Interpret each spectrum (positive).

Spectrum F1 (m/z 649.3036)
83.050: 68 "C5H7O+" / 111.044: 158 "C6H7O2+" / 127.075: 48 "C7H11O2+" / 129.055: 54 "C6H9O3+" / 155.070: 999 / 156.073: 89 / 173.081: 242 / 217.107: 287 "C10H17O5+" / 649.306: 136 "precursor"
Annotation: Tentative composition C30H49O15+. (p = 0.66). It comes off at 5.5 min.
Structure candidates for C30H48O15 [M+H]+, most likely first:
O=C1CCCCC(=O)OCCOCCOC(=O)CCCCC(=O)OCCOCCOC(=O)CCCCC(=O)OCCOCCO1 (in silico), p=0.22
something else, p=0.78

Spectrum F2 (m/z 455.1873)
83.050: 48 "C5H7O+" / 111.044: 144 "C6H7O2+" / 129.055: 54 "C6H9O3+" / 155.070: 438 / 156.074: 51 / 173.081: 140 / 208.102: 127 / 217.107: 108 / 261.102: 52 / 455.188: 999 "precursor"
Annotation: [2M+Na]+ of C10H16O5; best candidate, uncertain: Lactone G (AA-DEG), O=C1CCCCC(=O)OCCOCCO1. Another ion of the same compound would help confirm this. (p = 0.51). It comes off at 5.5 min.

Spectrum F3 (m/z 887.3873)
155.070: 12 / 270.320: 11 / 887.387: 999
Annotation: Tentative composition C40H64NaO20+. A better scan would help confirm this. (p = 0.70). It comes off at 5.5 min.

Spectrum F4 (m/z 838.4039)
111.044: 152 "C6H7O2+" / 155.070: 999 / 156.073: 83 / 173.081: 329 / 217.107: 329 "C10H17O5+" / 270.315: 67 "C18H40N+" / 389.180: 98 "C18H29O9+" / 433.206: 94 / 821.379: 178 "C38H61O19+ loss of NH3" / 822.382: 91 "C37H60NO19+ loss of CH4"
Annotation: Likely formula C38H60O19 ([M+NH4]+, ion C38H64NO19+). (p = 0.89). It comes off at 5.5 min.

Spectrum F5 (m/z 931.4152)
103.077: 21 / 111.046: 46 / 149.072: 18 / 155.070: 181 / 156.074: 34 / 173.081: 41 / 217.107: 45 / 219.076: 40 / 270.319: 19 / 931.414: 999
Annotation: By mass alone: 111.046 C6H7O2+, 103.077 C5H11O2+. It comes off at 5.6 min.

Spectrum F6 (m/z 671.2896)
103.076: 22 "C5H11O2+" / 111.044: 42 "C6H7O2+" / 123.092: 31 / 149.071: 18 / 155.070: 188 / 156.074: 18 / 173.081: 52 / 208.102: 20 / 217.107: 50 / 671.288: 999 "precursor"
Annotation: Likely formula C30H48O15 ([M+Na]+, ion C30H48NaO15+). Class: Carboxylic acids and derivatives. Another ion of the same compound would help confirm this. (p = 0.86). It comes off at 5.6 min.

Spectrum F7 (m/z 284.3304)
102.128: 29 "C6H16N+" / 172.206: 23 "C11H26N+" / 186.222: 300 "C12H28N+ loss of C7H14" / 187.225: 50 / 228.268: 25 "C15H34N+ loss of C4H8" / 284.331: 999 "precursor"
Annotation: Tentative composition C19H42N+. (p = 0.77). It comes off at 5.6 min.

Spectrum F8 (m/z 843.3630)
103.076: 74 "C5H11O2+" / 111.044: 137 "C6H7O2+" / 123.082: 53 "C8H11O+" / 129.093: 52 "C7H13O2+" / 149.071: 89 / 155.070: 545 / 156.073: 67 / 173.081: 199 / 217.107: 188 / 843.361: 999 "precursor"
Annotation: Likely formula C38H60O19 ([M+Na]+, ion C38H60NaO19+). Another ion of the same compound would help confirm this. (p = 0.82). It comes off at 5.6 min.

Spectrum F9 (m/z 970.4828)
83.050: 59 "C5H7O+" / 111.044: 144 "C6H7O2+" / 155.070: 999 / 156.074: 86 / 173.081: 243 / 217.107: 231 "C10H17O5+" / 261.133: 71 "C12H21O6+" / 389.180: 59 "C18H29O9+" / 433.206: 77 / 909.431: 58 "C42H69O21+ loss of C2H7NO"
Annotation: Tentative composition C44H76NO22+. (p = 0.70). It comes off at 5.6 min.

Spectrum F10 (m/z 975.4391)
103.077: 13 "C5H11O2+" / 111.044: 18 "C6H7O2+" / 123.082: 24 "C8H11O+" / 149.071: 17 / 155.070: 109 / 173.081: 28 / 217.107: 26 / 219.080: 13 / 543.250: 13 "C26H39O12+" / 975.440: 999 "precursor"
Annotation: Tentative composition C44H72NaO22+. Another ion of the same compound would help confirm this. (p = 0.60). It comes off at 5.6 min.

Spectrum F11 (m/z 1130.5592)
83.050: 84 "C5H7O+" / 111.044: 229 "C6H7O2+" / 129.055: 101 "C6H9O3+" / 155.070: 999 / 173.081: 184 / 187.096: 262 "C9H15O4+" / 217.107: 267 "C10H17O5+" / 403.196: 91 "C19H31O9+" / 433.206: 159 / 649.306: 100 "C30H49O15+"
Annotation: Tentative composition C51H88NO26+. (p = 0.51). It comes off at 5.7 min.

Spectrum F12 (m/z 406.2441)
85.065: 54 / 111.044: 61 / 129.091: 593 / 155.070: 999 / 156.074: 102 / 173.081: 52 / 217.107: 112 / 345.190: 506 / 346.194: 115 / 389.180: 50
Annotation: Tentative formulas, best first: C19H36NO8+ (78% of fragment height). It comes off at 5.7 min.

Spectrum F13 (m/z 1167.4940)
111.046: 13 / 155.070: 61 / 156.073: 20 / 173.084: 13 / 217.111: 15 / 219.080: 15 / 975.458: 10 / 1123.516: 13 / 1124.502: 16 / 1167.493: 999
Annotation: By mass alone: 111.046 C6H7O2+. It comes off at 5.8 min.

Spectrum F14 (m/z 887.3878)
103.076: 17 "C5H11O2+" / 111.044: 21 "C6H7O2+" / 129.055: 8 "C6H9O3+" / 155.070: 70 / 156.074: 8 / 173.081: 24 / 217.110: 20 / 270.315: 15 / 397.212: 10 / 887.387: 999 "precursor"
Annotation: Likely formula C40H64O20 ([M+Na]+, ion C40H64NaO20+). Another ion of the same compound would help confirm this. (p = 0.85). It comes off at 5.8 min.

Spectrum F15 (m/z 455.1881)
103.076: 49 "C5H11O2+" / 111.044: 52 "C6H7O2+" / 155.070: 177 / 156.076: 21 / 173.081: 61 / 208.102: 40 / 217.107: 52 / 225.043: 31 / 316.151: 27 / 455.188: 999 "precursor"
Annotation: [2M+Na]+ of C10H16O5; best candidate, uncertain: Lactone G (AA-DEG), O=C1CCCCC(=O)OCCOCCO1. Another ion of the same compound would help confirm this. (p = 0.51). It comes off at 5.9 min.

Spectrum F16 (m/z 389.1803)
83.050: 72 "C5H7O+" / 111.044: 144 "C6H7O2+" / 129.055: 68 "C6H9O3+" / 149.023: 272 "C8H5O3+" / 155.070: 999 / 156.074: 97 / 173.081: 340 / 217.107: 185 "C10H17O5+" / 345.154: 54 "C16H25O8+ loss of C2H4O" / 389.180: 348 "precursor"
Annotation: [M+H]+ of C18H28O9; best candidate, uncertain: 1,4,7,14,17-pentaoxacyclotricosane-8,13,18,23-tetrone, O=C1CCCCC(=O)OCCOC(=O)CCCCC(=O)OCCOCCO1. (p = 0.65). It comes off at 5.9 min.
Structure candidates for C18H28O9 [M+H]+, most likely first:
1,4,7,14,17-pentaoxacyclotricosane-8,13,18,23-tetrone, O=C1CCCCC(=O)OCCOC(=O)CCCCC(=O)OCCOCCO1, p=0.65
something else, p=0.35

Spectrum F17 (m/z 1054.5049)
83.050: 66 "C5H7O+" / 111.044: 152 "C6H7O2+" / 129.055: 51 "C6H9O3+" / 155.070: 999 / 156.074: 81 / 173.081: 291 / 217.107: 267 "C10H17O5+" / 389.180: 67 "C18H29O9+" / 433.206: 63 "C20H33O10+" / 1037.479: 62 "C48H77O24+ loss of NH3"
Annotation: Tentative composition C48H80NO24+. (p = 0.69). It comes off at 5.9 min.

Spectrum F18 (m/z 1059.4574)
103.077: 20 "C5H11O2+" / 111.046: 21 "C6H7O2+" / 123.093: 7 / 149.072: 8 / 155.070: 96 / 156.076: 20 / 173.081: 32 / 217.107: 25 / 627.269: 6 / 1059.460: 999 "precursor"
Annotation: Likely formula C48H76O24 ([M+Na]+, ion C48H76NaO24+). Another ion of the same compound would help confirm this. (p = 0.71). It comes off at 5.9 min.

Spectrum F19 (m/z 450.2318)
83.050: 44 "C5H7O+" / 103.076: 56 "C5H11O2+" / 111.044: 127 "C6H7O2+" / 155.070: 999 / 156.074: 104 / 173.081: 253 / 217.107: 236 "C10H17O5+" / 389.180: 85 "C18H29O9+ loss of C2H7NO" / 433.207: 752 "C20H33O10+ loss of NH3" / 434.210: 229
Annotation: Likely 1,4,7,14,17,20-hexaoxacyclohexacosane-8,13,21,26-tetrone, O=C1CCCCC(=O)OCCOCCOC(=O)CCCCC(=O)OCCOCCO1 (C20H32O10, [M+NH4]+). Class: Carboxylic acids and derivatives. (p = 0.74). It comes off at 5.9 min.
Structure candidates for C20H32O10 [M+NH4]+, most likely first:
1,4,7,14,17,20-hexaoxacyclohexacosane-8,13,21,26-tetrone, O=C1CCCCC(=O)OCCOCCOC(=O)CCCCC(=O)OCCOCCO1, p=0.74
something else, p=0.26

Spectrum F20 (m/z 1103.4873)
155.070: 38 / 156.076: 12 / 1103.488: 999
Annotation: Tentative composition C52H79O25+. A better scan would help confirm this. (p = 0.74). It comes off at 6.0 min.
Structure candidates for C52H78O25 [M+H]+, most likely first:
COCC1OC(OC2C(COCc3ccccc3)OC(C)C(OC)C2OC)C(OC)C(OC)C1OC1OC(CO)C(OC2OC(CO)C(OC3OC4COC(c5ccccc5)OC4C(O)C3O)C(O)C2O)C(OC)C1OC, p=0.11
something else, p=0.89

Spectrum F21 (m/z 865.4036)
83.050: 74 "C5H7O+" / 111.044: 156 "C6H7O2+" / 129.055: 54 "C6H9O3+" / 155.070: 999 / 156.074: 86 / 173.081: 230 / 217.107: 242 "C10H17O5+" / 389.180: 54 "C18H29O9+" / 433.206: 79 / 865.405: 73 "precursor"
Annotation: Tentative composition C40H65O20+. (p = 0.81). It comes off at 6.0 min.

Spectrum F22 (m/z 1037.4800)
83.050: 71 "C5H7O+" / 111.044: 174 "C6H7O2+" / 127.075: 44 "C7H11O2+" / 129.055: 54 "C6H9O3+" / 155.070: 999 / 156.074: 78 / 173.081: 298 / 217.107: 267 "C10H17O5+" / 389.180: 72 "C18H29O9+" / 433.207: 76 "C20H33O10+"
Annotation: Tentative composition C48H77O24+. (p = 0.85). It comes off at 6.0 min.

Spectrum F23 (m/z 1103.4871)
83.050: 23 "C5H7O+" / 103.077: 22 "C5H11O2+" / 111.044: 56 "C6H7O2+" / 129.056: 25 "C6H9O3+" / 155.070: 214 / 156.076: 28 / 158.119: 19 / 173.081: 58 / 217.107: 43 "C10H17O5+" / 1103.487: 999 "precursor"
Annotation: Tentative composition C52H79O25+. A better scan would help confirm this. (p = 0.73). It comes off at 6.1 min.
Structure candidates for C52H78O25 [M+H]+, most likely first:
COCC1OC(OC2C(COCc3ccccc3)OC(C)C(OC)C2OC)C(OC)C(OC)C1OC1OC(CO)C(OC2OC(CO)C(OC3OC4COC(c5ccccc5)OC4C(O)C3O)C(O)C2O)C(OC)C1OC, p=0.11
something else, p=0.89

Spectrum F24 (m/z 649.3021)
83.050: 73 "C5H7O+" / 103.076: 85 "C5H11O2+" / 111.044: 160 "C6H7O2+" / 127.075: 47 "C7H11O2+" / 129.055: 57 "C6H9O3+" / 155.070: 999 / 156.074: 91 / 173.081: 227 / 217.107: 282 "C10H17O5+" / 649.306: 123 "precursor"
Annotation: Tentative composition C30H49O15+. (p = 0.66). It comes off at 6.1 min.
Structure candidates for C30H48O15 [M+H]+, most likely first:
O=C1CCCCC(=O)OCCOCCOC(=O)CCCCC(=O)OCCOCCOC(=O)CCCCC(=O)OCCOCCO1 (in silico), p=0.22
something else, p=0.78

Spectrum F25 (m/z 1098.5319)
83.050: 66 "C5H7O+" / 111.044: 148 "C6H7O2+" / 127.075: 44 "C7H11O2+" / 129.055: 47 "C6H9O3+" / 155.070: 999 / 156.074: 79 / 173.081: 225 / 217.107: 228 "C10H17O5+" / 433.207: 63 "C20H33O10+" / 1081.504: 48 "C50H81O25+ loss of NH3"
Annotation: Likely formula C50H80O25 ([M+NH4]+, ion C50H84NO25+). (p = 0.75). It comes off at 6.2 min.

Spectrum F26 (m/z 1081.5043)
83.050: 68 "C5H7O+" / 111.044: 147 "C6H7O2+" / 127.075: 46 "C7H11O2+" / 129.055: 58 "C6H9O3+" / 155.070: 999 / 156.074: 69 / 173.081: 247 / 217.107: 234 "C10H17O5+" / 389.180: 55 "C18H29O9+" / 433.206: 62 "C20H33O10+"
Annotation: Tentative composition C50H81O25+. (p = 0.56). It comes off at 6.2 min.

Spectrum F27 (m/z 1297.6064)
83.050: 77 "C5H7O+" / 111.044: 175 "C6H7O2+" / 127.075: 47 "C7H11O2+" / 155.070: 999 / 156.073: 72 / 173.081: 210 / 217.107: 205 "C10H17O5+" / 433.206: 48
Annotation: Tentative composition C60H97O30+. (p = 0.66). It comes off at 6.2 min.

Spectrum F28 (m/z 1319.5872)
83.050: 21 "C5H7O+" / 111.044: 43 "C6H7O2+" / 155.070: 203 / 156.074: 73 / 157.075: 26 / 173.081: 47 / 217.107: 34 / 670.280: 22 / 671.282: 22 / 1319.587: 999 "precursor"
Annotation: Likely formula C30H48O15 ([2M+Na]+, ion C60H96NaO30+). Another ion of the same compound would help confirm this. (p = 0.85). It comes off at 6.2 min.

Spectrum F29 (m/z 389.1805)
83.050: 95 "C5H7O+" / 111.044: 160 "C6H7O2+" / 127.075: 56 "C7H11O2+" / 129.055: 66 "C6H9O3+" / 149.023: 351 "C8H5O3+" / 155.070: 999 / 156.074: 109 / 173.081: 327 / 217.107: 176 "C10H17O5+" / 389.180: 352 "precursor"
Annotation: [M+H]+ of C18H28O9; best candidate, uncertain: 1,4,7,14,17-pentaoxacyclotricosane-8,13,18,23-tetrone, O=C1CCCCC(=O)OCCOC(=O)CCCCC(=O)OCCOCCO1. (p = 0.65). It comes off at 6.2 min.
Structure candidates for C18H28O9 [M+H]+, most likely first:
1,4,7,14,17-pentaoxacyclotricosane-8,13,18,23-tetrone, O=C1CCCCC(=O)OCCOC(=O)CCCCC(=O)OCCOCCO1, p=0.65
something else, p=0.35

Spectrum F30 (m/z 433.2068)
83.050: 72 "C5H7O+" / 111.044: 150 "C6H7O2+" / 127.075: 45 "C7H11O2+" / 129.055: 41 "C6H9O3+" / 155.070: 999 / 156.073: 103 / 173.081: 214 / 217.107: 163 "C10H17O5+" / 389.180: 87 "C18H29O9+ loss of C2H4O" / 433.206: 322 "precursor"
Annotation: [M+H]+ of C20H32O10; best candidate, uncertain: 1,4,7,14,17,20-hexaoxacyclohexacosane-8,13,21,26-tetrone, O=C1CCCCC(=O)OCCOCCOC(=O)CCCCC(=O)OCCOCCO1. Class: Carboxylic acids and derivatives. (p = 0.67). It comes off at 6.3 min.
Structure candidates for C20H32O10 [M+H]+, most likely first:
1,4,7,14,17,20-hexaoxacyclohexacosane-8,13,21,26-tetrone, O=C1CCCCC(=O)OCCOCCOC(=O)CCCCC(=O)OCCOCCO1, p=0.67
something else, p=0.33

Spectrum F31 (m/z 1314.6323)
83.050: 67 "C5H7O+" / 111.044: 150 "C6H7O2+" / 127.075: 45 "C7H11O2+" / 129.055: 48 "C6H9O3+" / 155.070: 999 / 156.073: 73 / 173.081: 215 / 217.107: 215 "C10H17O5+" / 389.180: 45 "C18H29O9+" / 433.206: 53
Annotation: Likely formula C30H48O15 ([2M+NH4]+, ion C60H100NO30+). Another ion of the same compound would help confirm this. (p = 0.89). It comes off at 6.3 min.

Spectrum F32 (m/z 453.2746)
83.086: 327 "C6H11+" / 123.080: 999 "C8H11O+" / 124.084: 99 / 175.050: 165 "C9H7N2O2+" / 193.061: 913 "C9H9N2O3+" / 194.064: 103 / 297.123: 46 "C17H17N2O3+" / 315.133: 538 "C17H19N2O4+" / 316.137: 129 / 371.196: 61 "C21H27N2O4+ loss of C6H10"
Annotation: Tentative composition C27H37N2O4+. (p = 0.52). It comes off at 6.3 min.

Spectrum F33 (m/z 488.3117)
83.086: 271 "C6H11+" / 123.080: 912 "C8H11O+" / 124.084: 87 / 175.050: 109 "C9H7N2O2+" / 193.061: 999 "C9H9N2O3+" / 194.064: 112 / 315.133: 771 "C17H19N2O4+" / 316.136: 182 / 371.196: 216 "C21H27N2O4+" / 453.274: 109 "C27H37N2O4+ loss of H2O + NH3"
Annotation: Likely formula C27H38N2O5 ([M+NH4]+, ion C27H42N3O5+). (p = 0.89). It comes off at 6.4 min.

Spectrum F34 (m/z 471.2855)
83.086: 223 "C6H11+" / 123.080: 999 "C8H11O+" / 124.084: 94 / 175.050: 149 "C9H7N2O2+" / 193.061: 975 "C9H9N2O3+" / 194.064: 105 / 297.123: 55 "C17H17N2O3+" / 315.133: 608 "C17H19N2O4+" / 316.137: 145 / 371.196: 85 "C21H27N2O4+"
Annotation: Tentative composition C27H39N2O5+. (p = 0.52). It comes off at 6.4 min.

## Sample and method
Organism or sample type: Homo sapiens
Instrument: Q Exactive
Study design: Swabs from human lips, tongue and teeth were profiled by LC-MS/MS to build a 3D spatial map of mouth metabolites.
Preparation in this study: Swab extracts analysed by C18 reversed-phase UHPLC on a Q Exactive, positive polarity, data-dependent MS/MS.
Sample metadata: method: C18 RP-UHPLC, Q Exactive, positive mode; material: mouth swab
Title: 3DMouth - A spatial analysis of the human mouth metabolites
Tags: Human, Swab, Mouth, Teeth
